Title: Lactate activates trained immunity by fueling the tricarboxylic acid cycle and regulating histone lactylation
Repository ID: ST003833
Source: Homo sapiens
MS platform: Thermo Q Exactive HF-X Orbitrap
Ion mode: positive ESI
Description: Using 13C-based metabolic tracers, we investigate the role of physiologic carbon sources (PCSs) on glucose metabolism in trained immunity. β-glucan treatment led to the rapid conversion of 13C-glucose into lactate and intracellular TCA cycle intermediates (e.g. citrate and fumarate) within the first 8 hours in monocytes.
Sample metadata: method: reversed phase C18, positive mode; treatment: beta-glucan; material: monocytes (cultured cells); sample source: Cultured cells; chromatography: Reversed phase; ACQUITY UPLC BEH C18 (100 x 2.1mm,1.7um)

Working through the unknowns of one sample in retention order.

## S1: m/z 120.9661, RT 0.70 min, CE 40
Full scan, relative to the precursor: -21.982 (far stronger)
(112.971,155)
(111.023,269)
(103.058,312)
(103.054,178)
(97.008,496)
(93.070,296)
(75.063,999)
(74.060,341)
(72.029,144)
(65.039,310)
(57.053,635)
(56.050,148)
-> No annotation.

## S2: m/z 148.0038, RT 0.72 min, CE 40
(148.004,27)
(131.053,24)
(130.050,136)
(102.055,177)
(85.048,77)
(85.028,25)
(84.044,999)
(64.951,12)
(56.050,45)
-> The ion is C2H7NNaO3S+. Another ion of the same compound would help confirm this. Much of the strong signal is not assigned to this ion. The spectrum may be mixed.

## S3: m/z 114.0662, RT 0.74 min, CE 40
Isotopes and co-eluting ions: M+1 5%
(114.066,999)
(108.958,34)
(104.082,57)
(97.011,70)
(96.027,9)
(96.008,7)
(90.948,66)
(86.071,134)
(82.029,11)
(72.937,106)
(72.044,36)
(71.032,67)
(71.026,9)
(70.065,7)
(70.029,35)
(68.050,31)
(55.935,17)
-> [M+H]+ of C4H7N3O; best candidate, uncertain: Creatinine, CN1CC(=O)NC1=N.
